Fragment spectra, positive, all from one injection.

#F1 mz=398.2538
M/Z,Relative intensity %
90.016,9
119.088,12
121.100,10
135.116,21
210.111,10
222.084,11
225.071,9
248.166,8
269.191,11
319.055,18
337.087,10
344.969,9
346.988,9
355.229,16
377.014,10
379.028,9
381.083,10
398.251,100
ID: Ion formula probably C21H36NO6+. Retention time: 295 s.

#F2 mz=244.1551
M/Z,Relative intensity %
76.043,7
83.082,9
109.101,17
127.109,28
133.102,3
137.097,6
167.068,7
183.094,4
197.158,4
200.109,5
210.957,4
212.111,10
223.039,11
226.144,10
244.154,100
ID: The ion is C12H22NO4+. This scan alone may not settle the call. Retention time: 298 s.

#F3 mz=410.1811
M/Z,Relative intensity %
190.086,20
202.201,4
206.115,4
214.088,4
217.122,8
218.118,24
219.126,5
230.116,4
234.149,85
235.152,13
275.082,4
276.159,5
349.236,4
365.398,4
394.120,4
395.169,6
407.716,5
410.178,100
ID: Ion formula probably C20H28NO8+. This scan alone may not settle the call. Confidence 0.72. Retention time: 299 s.
Peak assignments: 190.086 = C11H12NO2+ | 214.088 = C13H12NO2+ | 217.122 = C14H17O2+ | 218.118 = C13H16NO2+ | 230.116 = C14H16NO2+ | 234.149 = C14H20NO2+ | 276.159 = C16H22NO3+ | 410.178 = C20H28NO8+ (precursor)

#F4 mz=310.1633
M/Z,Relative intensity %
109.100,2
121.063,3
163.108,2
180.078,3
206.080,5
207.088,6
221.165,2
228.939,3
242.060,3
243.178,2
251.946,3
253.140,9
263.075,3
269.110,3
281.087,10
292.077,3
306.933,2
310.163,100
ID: Ion formula probably C14H25NNaO5+. Another ion of the same compound would help confirm this. Retention time: 301 s.

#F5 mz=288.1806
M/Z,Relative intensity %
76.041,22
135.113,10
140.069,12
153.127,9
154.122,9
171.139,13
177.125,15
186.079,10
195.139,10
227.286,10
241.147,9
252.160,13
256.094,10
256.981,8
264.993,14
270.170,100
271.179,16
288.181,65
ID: Ion formula probably C14H26NO5+. Confidence 0.84. Retention time: 302 s.
Peak assignments: 76.041 = C2H6NO2+ | 153.127 = C10H17O+ | 154.122 = C9H16NO+ | 171.139 = C10H19O2+ | 195.139 = C12H19O2+ (C2H7NO3 lost) | 252.160 = C14H22NO3+ (2 H2O lost) | 270.170 = C14H24NO4+ (H2O lost) | 288.181 = C14H26NO5+ (precursor)

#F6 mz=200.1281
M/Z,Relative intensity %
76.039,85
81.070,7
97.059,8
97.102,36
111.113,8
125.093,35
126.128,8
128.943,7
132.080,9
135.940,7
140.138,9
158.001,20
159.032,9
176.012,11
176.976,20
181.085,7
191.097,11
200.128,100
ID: Likely formula C10H17NO3 ([M+H]+, ion C10H18NO3+). Confidence 0.87. Retention time: 303 s.
Peak assignments: 76.039 = C2H6NO2+ | 81.070 = C6H9+ | 97.102 = C7H13+ | 126.128 = C8H16N+ (C2H2O3 lost) | 132.080 = C9H10N+ (CH8O3 lost) | 200.128 = C10H18NO3+ (precursor)

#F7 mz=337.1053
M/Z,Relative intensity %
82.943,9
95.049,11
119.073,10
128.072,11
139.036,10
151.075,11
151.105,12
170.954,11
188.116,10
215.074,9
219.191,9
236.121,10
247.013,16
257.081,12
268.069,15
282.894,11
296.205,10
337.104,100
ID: Ion formula probably C18H18NaO5+. This scan alone may not settle the call. Retention time: 316 s.

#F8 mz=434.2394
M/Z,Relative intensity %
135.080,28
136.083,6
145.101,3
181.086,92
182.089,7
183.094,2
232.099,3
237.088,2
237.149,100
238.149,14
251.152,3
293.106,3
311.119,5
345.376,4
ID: Likely formula C20H32O9 ([M+NH4]+, ion C20H36NO9+). Confidence 0.71. Retention time: 316 s.
Peak assignments: 135.080 = C9H11O+ | 181.086 = C10H13O3+ | 237.149 = C14H21O3+

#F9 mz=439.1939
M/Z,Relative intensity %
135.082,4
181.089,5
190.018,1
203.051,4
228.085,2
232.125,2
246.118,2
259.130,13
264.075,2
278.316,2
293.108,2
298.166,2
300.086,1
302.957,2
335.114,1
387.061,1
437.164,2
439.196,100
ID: Ion formula probably C20H32NaO9+. Another ion of the same compound would help confirm this. Retention time: 317 s.

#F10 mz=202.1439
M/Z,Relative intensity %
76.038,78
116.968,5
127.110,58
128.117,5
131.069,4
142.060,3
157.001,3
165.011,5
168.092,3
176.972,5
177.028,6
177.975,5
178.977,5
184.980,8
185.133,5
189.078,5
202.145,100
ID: Likely formula C10H19NO3 ([M+H]+, ion C10H20NO3+). This scan alone may not settle the call. Confidence 0.87. Retention time: 318 s.
Peak assignments: 76.038 = C2H6NO2+ | 202.145 = C10H20NO3+ (precursor)
Possible structures for C10H19NO3 [M+H]+ (probability): Capryloylglycine, CCCCCCCC(=O)NCC(=O)O: 39% | none of these: 61%

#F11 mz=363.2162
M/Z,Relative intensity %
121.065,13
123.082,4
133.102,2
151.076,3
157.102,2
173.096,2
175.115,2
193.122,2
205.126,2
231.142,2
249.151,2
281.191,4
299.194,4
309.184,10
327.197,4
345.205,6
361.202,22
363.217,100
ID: Likely formula C21H30O5 ([M+H]+, ion C21H31O5+). Confidence 0.95. Retention time: 324 s.
Peak assignments: 121.065 = C8H9O+ | 133.102 = C10H13+ | 151.076 = C9H11O2+ | 157.102 = C12H13+ | 173.096 = C12H13O+ | 193.122 = C12H17O2+ | 281.191 = C20H25O+ (CH6O4 lost) | 309.184 = C21H25O2+ (3 H2O lost) | 327.197 = C21H27O3+ (2 H2O lost) | 345.205 = C21H29O4+ (H2O lost) | 363.217 = C21H31O5+ (precursor)

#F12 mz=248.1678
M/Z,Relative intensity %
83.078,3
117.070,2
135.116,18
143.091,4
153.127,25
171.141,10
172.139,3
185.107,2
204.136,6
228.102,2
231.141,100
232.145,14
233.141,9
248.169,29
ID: Ion formula probably C12H26NO2S+. Another ion of the same compound would help confirm this. Confidence 0.70. Retention time: 326 s.
Peak assignments: 135.116 = C10H15+ | 153.127 = C10H17O+ (C2H9NOS lost) | 231.141 = C12H23O2S+ (NH3 lost) | 248.169 = C12H26NO2S+ (precursor)

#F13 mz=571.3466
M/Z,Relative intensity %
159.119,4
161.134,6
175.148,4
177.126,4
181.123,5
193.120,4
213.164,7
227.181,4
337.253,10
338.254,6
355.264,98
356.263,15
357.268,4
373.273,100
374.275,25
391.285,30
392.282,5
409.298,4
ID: [M+H]+ of C30H50O10; a weak lead is CC(CCC(=O)O)C1CCC2C3C(O)CC4CC(OC5OC(CO)C(O)C(O)C5O)CCC4(C)C3CC(O)C12C or something close to it. Retention time: 336 s.

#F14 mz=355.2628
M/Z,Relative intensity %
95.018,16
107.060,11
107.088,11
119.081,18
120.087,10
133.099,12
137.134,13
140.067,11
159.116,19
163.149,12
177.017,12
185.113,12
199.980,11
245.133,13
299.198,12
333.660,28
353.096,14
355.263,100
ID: Ion formula probably C24H35O2+. Some main peaks are unassigned, so the spectrum may be mixed. Retention time: 336 s.

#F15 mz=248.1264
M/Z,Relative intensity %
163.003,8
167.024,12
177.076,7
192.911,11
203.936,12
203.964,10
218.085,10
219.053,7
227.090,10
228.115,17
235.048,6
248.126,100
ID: The ion is C12H19NNaO3+. Another ion of the same compound would help confirm this. Retention time: 343 s.

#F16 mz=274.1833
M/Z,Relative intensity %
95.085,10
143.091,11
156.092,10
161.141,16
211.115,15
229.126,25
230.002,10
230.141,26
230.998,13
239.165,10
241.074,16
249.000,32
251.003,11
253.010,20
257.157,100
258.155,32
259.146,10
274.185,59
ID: Ion formula probably C14H28NO2S+. Retention time: 353 s.

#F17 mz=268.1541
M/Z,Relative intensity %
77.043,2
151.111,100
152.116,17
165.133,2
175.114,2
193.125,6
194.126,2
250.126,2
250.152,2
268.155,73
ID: Ion formula probably C14H22NO4+. This scan alone may not settle the call. Confidence 0.75. Retention time: 366 s.
Peak assignments: 151.111 = C10H15O+ | 268.155 = C14H22NO4+ (precursor)

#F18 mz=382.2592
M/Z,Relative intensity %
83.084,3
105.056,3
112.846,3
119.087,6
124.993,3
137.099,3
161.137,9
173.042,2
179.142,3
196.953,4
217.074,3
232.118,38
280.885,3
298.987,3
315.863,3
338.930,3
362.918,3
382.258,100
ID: Likely formula C21H35NO5 ([M+H]+, ion C21H36NO5+). This scan alone may not settle the call. Confidence 0.73. Retention time: 368 s.
Peak assignments: 179.142 = C12H19O+ | 232.118 = C10H18NO5+ | 382.258 = C21H36NO5+ (precursor)

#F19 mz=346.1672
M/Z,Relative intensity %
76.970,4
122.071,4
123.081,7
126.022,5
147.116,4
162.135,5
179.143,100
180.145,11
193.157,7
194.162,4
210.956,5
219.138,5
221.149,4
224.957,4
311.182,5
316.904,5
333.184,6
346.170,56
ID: Ion formula probably C16H28NO5S+. This scan alone may not settle the call. Confidence 0.82. Retention time: 377 s.
Peak assignments: 76.970 = CHO2S+ | 123.081 = C8H11O+ | 126.022 = C2H8NO3S+ | 179.143 = C12H19O+ | 193.157 = C13H21O+ | 219.138 = C14H19O2+ | 346.170 = C16H28NO5S+ (precursor)

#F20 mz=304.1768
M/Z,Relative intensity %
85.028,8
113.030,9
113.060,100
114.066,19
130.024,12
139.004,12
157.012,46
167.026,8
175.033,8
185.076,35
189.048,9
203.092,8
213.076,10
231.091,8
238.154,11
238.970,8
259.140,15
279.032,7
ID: The ion is C14H26NO6+. This scan alone may not settle the call. Retention time: 381 s.

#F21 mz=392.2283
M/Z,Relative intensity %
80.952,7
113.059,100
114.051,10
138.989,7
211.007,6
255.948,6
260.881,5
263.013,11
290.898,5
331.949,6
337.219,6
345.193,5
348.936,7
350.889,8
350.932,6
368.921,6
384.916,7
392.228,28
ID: Ion formula probably C18H34NO8+. Confidence 0.60. Retention time: 386 s.
Peak assignments: 113.059 = C6H9O2+ | 138.989 = C2H3O7+ | 345.193 = C17H29O7+ (CH5NO lost) | 392.228 = C18H34NO8+ (precursor)

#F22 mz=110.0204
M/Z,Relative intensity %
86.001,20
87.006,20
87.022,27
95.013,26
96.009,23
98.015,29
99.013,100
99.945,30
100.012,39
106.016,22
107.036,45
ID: Unassigned. Retention time: 403 s.

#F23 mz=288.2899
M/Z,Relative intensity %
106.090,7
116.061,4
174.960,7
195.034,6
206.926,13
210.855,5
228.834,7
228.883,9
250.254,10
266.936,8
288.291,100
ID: Ion formula probably C17H38NO2+. Retention time: 409 s.

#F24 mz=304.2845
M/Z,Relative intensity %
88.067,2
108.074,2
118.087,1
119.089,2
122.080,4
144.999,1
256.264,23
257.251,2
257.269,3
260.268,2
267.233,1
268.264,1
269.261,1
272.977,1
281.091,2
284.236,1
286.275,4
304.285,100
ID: Ion formula probably C17H38NO3+. Confidence 0.84. Retention time: 421 s.
Peak assignments: 118.087 = C5H12NO2+ | 122.080 = C4H12NO3+ | 256.264 = C16H34NO+ (CH4O2 lost) | 268.264 = C17H34NO+ (2 H2O lost) | 286.275 = C17H36NO2+ (H2O lost) | 304.285 = C17H38NO3+ (precursor)

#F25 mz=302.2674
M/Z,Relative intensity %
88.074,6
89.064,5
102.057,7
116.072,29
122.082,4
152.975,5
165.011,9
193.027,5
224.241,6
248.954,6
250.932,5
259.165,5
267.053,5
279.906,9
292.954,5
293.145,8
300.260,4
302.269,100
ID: Ion formula probably C17H36NO3+. This scan alone may not settle the call. Retention time: 428 s.

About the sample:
Source: Mus musculus
Mass spectrometer: Bruker impact HD (Q-TOF)
Preparation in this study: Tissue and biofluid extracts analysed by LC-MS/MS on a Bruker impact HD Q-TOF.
Run details: material: urine; treatment: poly(I:C) (maternal immune stimulation); time: embryonic day 17.5
Project: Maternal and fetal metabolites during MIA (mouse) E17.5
Keywords: Microbiome, pregnancy, fetomaternal
MassIVE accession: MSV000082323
